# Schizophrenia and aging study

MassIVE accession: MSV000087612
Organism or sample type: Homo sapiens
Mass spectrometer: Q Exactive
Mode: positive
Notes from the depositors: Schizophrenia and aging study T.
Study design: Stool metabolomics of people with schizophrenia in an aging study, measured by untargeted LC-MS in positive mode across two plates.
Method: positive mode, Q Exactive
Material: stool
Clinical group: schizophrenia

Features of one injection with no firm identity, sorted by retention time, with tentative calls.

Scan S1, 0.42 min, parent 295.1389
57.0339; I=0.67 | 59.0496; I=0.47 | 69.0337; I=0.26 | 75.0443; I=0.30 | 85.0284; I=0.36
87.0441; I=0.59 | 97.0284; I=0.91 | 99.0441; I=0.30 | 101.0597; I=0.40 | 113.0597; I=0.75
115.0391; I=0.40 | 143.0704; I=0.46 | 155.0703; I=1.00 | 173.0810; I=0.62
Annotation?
Small ions: 173.0810 C8H13O4+, 143.0704 C7H11O3+, 115.0391 C5H7O3+, 113.0597 C6H9O2+, 101.0597 C5H9O2+, 99.0441 C5H7O2+, 87.0441 C4H7O2+, 85.0284 C4H5O2+, 75.0443 C3H7O2+, 69.0337 C4H5O+, 59.0496 C3H7O+, 57.0339 C3H5O+.

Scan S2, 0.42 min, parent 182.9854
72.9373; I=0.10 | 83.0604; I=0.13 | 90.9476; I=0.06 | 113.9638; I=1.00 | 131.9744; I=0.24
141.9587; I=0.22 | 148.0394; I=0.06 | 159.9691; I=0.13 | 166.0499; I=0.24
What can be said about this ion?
Reads as inorganic or metal-containing ion. (p = 0.80)

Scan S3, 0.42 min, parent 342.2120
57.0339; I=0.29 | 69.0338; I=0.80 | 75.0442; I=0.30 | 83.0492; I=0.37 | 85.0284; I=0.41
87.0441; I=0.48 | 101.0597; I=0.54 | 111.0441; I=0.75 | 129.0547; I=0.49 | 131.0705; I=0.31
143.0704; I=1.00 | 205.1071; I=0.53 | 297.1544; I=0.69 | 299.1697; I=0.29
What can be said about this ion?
Ion formula probably C14H32NO8+. The call may need more than this one scan. (p = 0.74).
Peaks: 57.0339 C3H5O+; 69.0338 C4H5O+; 75.0442 C3H7O2+; 83.0492 C5H7O+; 85.0284 C4H5O2+; 87.0441 C4H7O2+; 101.0597 C5H9O2+; 111.0441 C6H7O2+; 129.0547 C6H9O3+; 131.0705 C6H11O3+; 143.0704 C7H11O3+; 297.1544 C12H25O8+ loss of C2H7N; 299.1697 C12H27O8+ loss of C2H5N

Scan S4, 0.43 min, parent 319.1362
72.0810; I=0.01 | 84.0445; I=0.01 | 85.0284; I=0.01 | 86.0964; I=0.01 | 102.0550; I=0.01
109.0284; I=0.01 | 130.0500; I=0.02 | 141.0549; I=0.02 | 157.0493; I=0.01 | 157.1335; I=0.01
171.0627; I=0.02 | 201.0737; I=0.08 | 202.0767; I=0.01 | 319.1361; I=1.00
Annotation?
Small ions: 157.1335 C8H17N2O+, 141.0549 C7H9O3+, 130.0500 C5H8NO3+, 109.0284 C6H5O2+, 102.0550 C4H8NO2+, 86.0964 C5H12N+, 85.0284 C4H5O2+, 84.0445 C4H6NO+, 72.0810 C4H10N+.

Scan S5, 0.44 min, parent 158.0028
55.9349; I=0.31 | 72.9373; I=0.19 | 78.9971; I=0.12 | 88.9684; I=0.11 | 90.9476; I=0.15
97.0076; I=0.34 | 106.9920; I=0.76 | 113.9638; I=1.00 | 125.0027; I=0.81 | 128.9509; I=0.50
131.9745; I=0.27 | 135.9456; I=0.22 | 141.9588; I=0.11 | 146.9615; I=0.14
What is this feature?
Reads as inorganic or metal-containing ion. (p = 0.80)

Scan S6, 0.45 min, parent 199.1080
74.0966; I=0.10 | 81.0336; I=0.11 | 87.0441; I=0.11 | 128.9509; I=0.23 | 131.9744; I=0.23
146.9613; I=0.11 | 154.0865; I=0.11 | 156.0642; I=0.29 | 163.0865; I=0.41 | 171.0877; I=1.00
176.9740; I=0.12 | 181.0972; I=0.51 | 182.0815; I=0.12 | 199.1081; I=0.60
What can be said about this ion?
Composition C9H15N2O3+; not identified further. A better scan would help confirm this.

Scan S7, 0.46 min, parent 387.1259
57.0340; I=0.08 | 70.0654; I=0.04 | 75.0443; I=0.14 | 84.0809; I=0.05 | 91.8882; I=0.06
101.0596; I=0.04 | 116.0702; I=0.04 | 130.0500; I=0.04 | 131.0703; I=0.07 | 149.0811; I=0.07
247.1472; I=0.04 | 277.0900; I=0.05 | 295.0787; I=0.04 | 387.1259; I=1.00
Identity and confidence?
Small ions: 149.0811 C6H13O4+, 131.0703 C6H11O3+, 130.0500 C5H8NO3+, 116.0702 C5H10NO2+, 101.0596 C5H9O2+, 84.0809 C5H10N+, 75.0443 C3H7O2+, 70.0654 C4H8N+, 57.0340 C3H5O+. Possible markers: 84.0809 (lysine or pipecolate immonium), 70.0654 (proline immonium).

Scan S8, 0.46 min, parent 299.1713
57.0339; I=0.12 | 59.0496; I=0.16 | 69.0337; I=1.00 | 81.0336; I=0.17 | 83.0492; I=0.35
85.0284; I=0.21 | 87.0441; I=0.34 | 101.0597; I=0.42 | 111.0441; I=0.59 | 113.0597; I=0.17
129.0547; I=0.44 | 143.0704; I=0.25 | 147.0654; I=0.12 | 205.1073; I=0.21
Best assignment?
Ion formula probably C12H27O8+. (p = 0.78).
Peaks: 57.0339 C3H5O+; 59.0496 C3H7O+; 69.0337 C4H5O+; 81.0336 C5H5O+; 83.0492 C5H7O+; 85.0284 C4H5O2+; 87.0441 C4H7O2+; 101.0597 C5H9O2+; 111.0441 C6H7O2+; 113.0597 C6H9O2+; 129.0547 C6H9O3+; 143.0704 C7H11O3+; 147.0654 C6H11O4+; 205.1073 C9H17O5+ loss of C3H10O3

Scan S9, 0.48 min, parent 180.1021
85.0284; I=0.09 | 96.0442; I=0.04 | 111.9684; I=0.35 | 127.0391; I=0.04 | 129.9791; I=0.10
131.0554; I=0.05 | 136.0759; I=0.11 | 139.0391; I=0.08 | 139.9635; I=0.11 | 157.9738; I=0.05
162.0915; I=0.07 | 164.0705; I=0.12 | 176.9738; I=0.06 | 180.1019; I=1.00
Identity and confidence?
Composition C10H14NO2+; not identified further. A better scan would help confirm this.

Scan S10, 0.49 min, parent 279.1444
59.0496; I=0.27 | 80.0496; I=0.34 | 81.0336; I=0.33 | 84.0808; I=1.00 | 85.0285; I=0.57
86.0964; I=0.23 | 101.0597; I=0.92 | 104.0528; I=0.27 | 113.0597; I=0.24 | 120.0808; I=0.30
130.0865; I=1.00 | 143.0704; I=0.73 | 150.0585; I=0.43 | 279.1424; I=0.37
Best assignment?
Small ions: 143.0704 C7H11O3+, 130.0865 C6H12NO2+, 120.0808 C8H10N+, 113.0597 C6H9O2+, 101.0597 C5H9O2+, 86.0964 C5H12N+, 85.0285 C4H5O2+, 84.0808 C5H10N+, 80.0496 C5H6N+, 59.0496 C3H7O+. Possible markers: 120.0808 (phenylalanine immonium), 86.0964 (leucine or isoleucine immonium), 84.0808 (lysine or pipecolate immonium).

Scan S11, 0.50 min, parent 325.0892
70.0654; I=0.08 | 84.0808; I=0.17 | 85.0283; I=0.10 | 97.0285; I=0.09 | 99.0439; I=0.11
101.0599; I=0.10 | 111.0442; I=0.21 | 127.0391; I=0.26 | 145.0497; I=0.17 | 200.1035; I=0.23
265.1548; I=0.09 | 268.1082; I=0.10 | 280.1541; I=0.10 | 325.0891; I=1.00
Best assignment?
Small ions: 145.0497 C6H9O4+, 127.0391 C6H7O3+, 111.0442 C6H7O2+, 101.0599 C5H9O2+, 99.0439 C5H7O2+, 97.0285 C5H5O2+, 85.0283 C4H5O2+, 84.0808 C5H10N+, 70.0654 C4H8N+. Possible markers: 84.0808 (lysine or pipecolate immonium), 70.0654 (proline immonium).

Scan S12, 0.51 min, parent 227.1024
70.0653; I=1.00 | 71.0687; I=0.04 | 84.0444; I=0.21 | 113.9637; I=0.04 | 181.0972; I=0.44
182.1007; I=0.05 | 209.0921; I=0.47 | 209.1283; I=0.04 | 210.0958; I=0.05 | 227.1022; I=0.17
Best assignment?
Likely Cyclo(Pro-Glu), O=C(O)CCC1NC(=O)C2CCCN2C1=O or a close isomer (C10H14N2O4, [M+H]+). (p = 0.74).
Peaks: 70.0653 C4H8N+; 84.0444 C4H6NO+; 181.0972 C9H13N2O2+ loss of CH2O2; 209.0921 C10H13N2O3+ loss of H2O; 227.1022 precursor
Possible structures for C10H14N2O4 [M+H]+ (probability): 74% Cyclo(Pro-Glu), O=C(O)CCC1NC(=O)C2CCCN2C1=O; 26% other

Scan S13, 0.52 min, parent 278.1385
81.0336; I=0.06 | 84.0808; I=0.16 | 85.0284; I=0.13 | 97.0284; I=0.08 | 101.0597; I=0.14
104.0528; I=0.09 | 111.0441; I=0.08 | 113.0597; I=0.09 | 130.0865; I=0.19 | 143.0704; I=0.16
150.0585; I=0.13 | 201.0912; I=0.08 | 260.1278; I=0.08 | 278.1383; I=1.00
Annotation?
Ion formula probably C15H20NO4+. A better scan would help confirm this. (p = 0.81).
Peaks: 81.0336 C5H5O+; 84.0808 C5H10N+; 85.0284 C4H5O2+; 97.0284 C5H5O2+; 101.0597 C5H9O2+; 111.0441 C6H7O2+; 113.0597 C6H9O2+; 130.0865 C6H12NO2+; 143.0704 C7H11O3+; 201.0912 C13H13O2+ loss of C2H7NO2; 260.1278 C15H18NO3+ loss of H2O; 278.1383 precursor

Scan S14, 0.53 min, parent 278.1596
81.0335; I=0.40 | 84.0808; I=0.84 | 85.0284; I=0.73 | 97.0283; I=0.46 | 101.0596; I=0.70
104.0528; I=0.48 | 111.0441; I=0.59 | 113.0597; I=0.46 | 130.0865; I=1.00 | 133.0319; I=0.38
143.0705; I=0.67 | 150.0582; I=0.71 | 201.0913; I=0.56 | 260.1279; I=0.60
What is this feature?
C12H24NO6+; most likely C12H23NO6 as [M+H]+. No structure assigned. A better scan would help confirm this. (p = 0.83).
Peaks: 81.0335 C5H5O+; 84.0808 C5H10N+; 85.0284 C4H5O2+; 97.0283 C5H5O2+; 101.0596 C5H9O2+; 111.0441 C6H7O2+; 113.0597 C6H9O2+; 130.0865 C6H12NO2+; 143.0705 C7H11O3+

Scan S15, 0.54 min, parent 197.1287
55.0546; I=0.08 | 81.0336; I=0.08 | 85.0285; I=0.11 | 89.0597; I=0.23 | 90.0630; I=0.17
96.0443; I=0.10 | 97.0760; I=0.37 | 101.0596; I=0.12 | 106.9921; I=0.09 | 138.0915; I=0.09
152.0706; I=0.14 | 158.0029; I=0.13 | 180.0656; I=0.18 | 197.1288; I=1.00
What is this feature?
Ion formula probably C10H17N2O2+. The call may need more than this one scan. (p = 0.69).
Peaks: 55.0546 C4H7+; 81.0336 C5H5O+; 85.0285 C4H5O2+; 96.0443 C5H6NO+; 97.0760 C5H9N2+; 101.0596 C5H9O2+ loss of C5H8N2; 138.0915 C8H12NO+ loss of C2H5NO; 152.0706 C8H10NO2+ loss of C2H7N; 197.1288 precursor

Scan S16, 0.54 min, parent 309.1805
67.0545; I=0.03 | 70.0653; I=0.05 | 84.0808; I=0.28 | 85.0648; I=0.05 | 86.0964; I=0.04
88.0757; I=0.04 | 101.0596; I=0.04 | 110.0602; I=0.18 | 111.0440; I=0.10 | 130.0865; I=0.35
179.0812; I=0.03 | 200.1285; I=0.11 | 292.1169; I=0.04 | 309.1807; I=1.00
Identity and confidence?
Ion formula probably C16H25N2O4+. (p = 0.81).
Peaks: 67.0545 C5H7+; 70.0653 C4H8N+; 84.0808 C5H10N+; 85.0648 C5H9O+; 86.0964 C5H12N+; 88.0757 C4H10NO+; 101.0596 C5H9O2+; 110.0602 C6H8NO+; 111.0440 C6H7O2+; 130.0865 C6H12NO2+; 179.0812 C9H11N2O2+; 200.1285 C10H18NO3+; 309.1807 precursor

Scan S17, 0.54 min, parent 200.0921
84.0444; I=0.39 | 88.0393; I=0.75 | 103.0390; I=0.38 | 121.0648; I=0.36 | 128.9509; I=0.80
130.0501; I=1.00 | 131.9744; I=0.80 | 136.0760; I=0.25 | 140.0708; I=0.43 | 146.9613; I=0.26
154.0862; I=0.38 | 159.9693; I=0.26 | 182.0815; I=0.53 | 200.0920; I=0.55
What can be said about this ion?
C9H14NO4+; most likely C9H13NO4 as [M+H]+. No structure assigned. (p = 0.73).
Peaks: 84.0444 C4H6NO+; 88.0393 C3H6NO2+; 103.0390 C4H7O3+ loss of C5H7NO; 121.0648 C8H9O+ loss of CH5NO3; 130.0501 C5H8NO3+ loss of C4H6O; 136.0760 C8H10NO+ loss of CH2O2 + H2O; 140.0708 C7H10NO2+ loss of C2H4O2; 154.0862 C8H12NO2+ loss of CH2O2; 182.0815 C9H12NO3+ loss of H2O; 200.0920 precursor
Possible structures for C9H13NO4 [M+H]+ (probability): 7% 5-oxo-1-(3-oxobutyl)pyrrolidine-2-carboxylic acid, CC(=O)CCN1C(=O)CCC1C(=O)O; 4% 1-butanoyl-5-oxopyrrolidine-2-carboxylic acid, CCCC(=O)N1C(=O)CCC1C(=O)O; 89% other

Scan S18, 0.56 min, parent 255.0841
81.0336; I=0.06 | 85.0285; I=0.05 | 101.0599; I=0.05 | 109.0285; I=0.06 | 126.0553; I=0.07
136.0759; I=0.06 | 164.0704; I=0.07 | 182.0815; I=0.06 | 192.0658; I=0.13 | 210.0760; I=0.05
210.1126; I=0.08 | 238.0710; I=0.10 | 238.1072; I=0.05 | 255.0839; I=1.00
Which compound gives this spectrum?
Small ions: 136.0759 C8H10NO+, 126.0553 C6H8NO2+, 101.0599 C5H9O2+, 85.0285 C4H5O2+, 81.0336 C5H5O+. Possible markers: 136.0759 (tyrosine immonium).

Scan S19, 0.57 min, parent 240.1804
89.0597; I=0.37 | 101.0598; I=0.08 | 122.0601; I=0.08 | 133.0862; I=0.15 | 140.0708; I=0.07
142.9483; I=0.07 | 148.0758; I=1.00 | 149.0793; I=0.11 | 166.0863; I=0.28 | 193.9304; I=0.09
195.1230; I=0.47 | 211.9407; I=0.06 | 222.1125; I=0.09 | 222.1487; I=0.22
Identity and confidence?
Composition C10H26NO5+; not identified further. A better scan would help confirm this. Some main peaks are unassigned, so the spectrum may be mixed.

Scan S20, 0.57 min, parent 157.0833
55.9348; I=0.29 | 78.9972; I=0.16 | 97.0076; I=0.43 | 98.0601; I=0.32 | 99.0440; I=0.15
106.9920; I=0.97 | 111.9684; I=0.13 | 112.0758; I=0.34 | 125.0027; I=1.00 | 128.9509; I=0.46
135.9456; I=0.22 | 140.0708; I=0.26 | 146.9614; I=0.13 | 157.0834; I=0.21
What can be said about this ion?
Ion formula probably C6H14NaO3+. The call may need more than this one scan. Some main peaks are unassigned, so the spectrum may be mixed.

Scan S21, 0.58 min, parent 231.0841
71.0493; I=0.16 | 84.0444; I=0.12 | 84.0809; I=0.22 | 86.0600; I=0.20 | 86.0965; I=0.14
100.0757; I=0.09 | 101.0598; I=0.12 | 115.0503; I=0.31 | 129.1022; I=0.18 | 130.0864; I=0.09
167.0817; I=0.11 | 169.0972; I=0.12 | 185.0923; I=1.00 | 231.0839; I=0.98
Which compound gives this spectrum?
Small ions: 167.0817 C8H11N2O2+, 115.0503 C4H7N2O2+, 101.0598 C5H9O2+, 100.0757 C5H10NO+, 86.0600 C4H8NO+, 84.0809 C5H10N+, 84.0444 C4H6NO+, 71.0493 C4H7O+. Possible markers: 84.0809 (lysine or pipecolate immonium).

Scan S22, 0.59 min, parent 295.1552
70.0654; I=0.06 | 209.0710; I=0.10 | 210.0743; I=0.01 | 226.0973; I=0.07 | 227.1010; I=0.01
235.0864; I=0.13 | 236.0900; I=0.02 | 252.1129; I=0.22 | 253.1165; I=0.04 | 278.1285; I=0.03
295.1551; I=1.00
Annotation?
C17H19N4O+; most likely C17H18N4O as [M+H]+. No structure assigned. (p = 1.00).
Peaks: 70.0654 C4H8N+; 209.0710 C13H9N2O+ loss of C4H10N2; 226.0973 C13H12N3O+ loss of C4H7N; 235.0864 C15H11N2O+ loss of C2H8N2; 252.1129 C15H14N3O+ loss of C2H5N; 278.1285 C17H16N3O+ loss of NH3; 295.1551 precursor
Possible structures for C17H18N4O [M+H]+ (probability): 24% O=C1CC=CC2=C1C(N1CCNCC1)=Nc1ccccc1N2; 12% 6-piperazin-1-yl-11H-benzo[b][1,4]benzodiazepin-3-ol, Oc1ccc2c(c1)N=C(N1CCNCC1)c1ccccc1N2; 64% other

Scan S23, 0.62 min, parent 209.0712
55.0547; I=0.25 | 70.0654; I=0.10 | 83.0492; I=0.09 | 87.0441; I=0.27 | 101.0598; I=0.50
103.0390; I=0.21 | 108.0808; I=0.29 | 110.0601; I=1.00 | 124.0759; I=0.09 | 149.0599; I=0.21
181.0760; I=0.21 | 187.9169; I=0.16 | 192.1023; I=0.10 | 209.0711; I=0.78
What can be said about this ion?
Ion formula probably C13H9N2O+. A better scan would help confirm this.

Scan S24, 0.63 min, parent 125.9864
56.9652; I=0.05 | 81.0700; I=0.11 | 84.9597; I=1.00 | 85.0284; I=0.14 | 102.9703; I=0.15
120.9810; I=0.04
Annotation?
Reads as calcium adduct ion (CaC3H4NO2+). (p = 0.65)

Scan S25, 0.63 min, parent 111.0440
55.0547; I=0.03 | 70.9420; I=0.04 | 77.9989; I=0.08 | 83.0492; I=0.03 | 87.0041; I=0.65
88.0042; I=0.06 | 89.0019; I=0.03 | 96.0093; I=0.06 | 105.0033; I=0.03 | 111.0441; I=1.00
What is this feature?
Composition C6H7O2+; not identified further. A better scan would help confirm this.

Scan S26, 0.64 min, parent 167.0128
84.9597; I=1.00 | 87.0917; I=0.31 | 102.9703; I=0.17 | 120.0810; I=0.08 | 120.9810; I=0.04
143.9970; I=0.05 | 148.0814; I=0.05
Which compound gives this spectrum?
Reads as inorganic or metal-containing ion. (p = 0.80)

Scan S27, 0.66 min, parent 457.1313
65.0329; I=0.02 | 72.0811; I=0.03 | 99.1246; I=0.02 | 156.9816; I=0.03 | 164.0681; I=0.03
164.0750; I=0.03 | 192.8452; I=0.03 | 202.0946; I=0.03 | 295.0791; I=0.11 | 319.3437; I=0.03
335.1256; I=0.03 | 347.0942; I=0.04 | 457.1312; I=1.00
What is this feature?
Ion formula probably C18H26NaO12+.

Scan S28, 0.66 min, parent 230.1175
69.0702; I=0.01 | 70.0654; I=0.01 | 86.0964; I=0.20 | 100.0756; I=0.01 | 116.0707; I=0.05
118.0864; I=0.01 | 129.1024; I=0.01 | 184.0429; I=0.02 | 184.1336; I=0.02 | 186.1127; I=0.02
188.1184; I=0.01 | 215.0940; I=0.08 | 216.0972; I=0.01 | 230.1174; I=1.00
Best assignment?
C14H16NO2+; most likely C14H15NO2 as [M+H]+. No structure assigned.

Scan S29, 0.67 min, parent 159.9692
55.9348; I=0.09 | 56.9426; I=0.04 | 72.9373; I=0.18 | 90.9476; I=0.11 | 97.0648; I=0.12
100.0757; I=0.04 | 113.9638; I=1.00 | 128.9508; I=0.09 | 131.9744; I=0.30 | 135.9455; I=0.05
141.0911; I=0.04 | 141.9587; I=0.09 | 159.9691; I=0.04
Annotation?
Reads as inorganic or metal-containing ion. (p = 0.80)
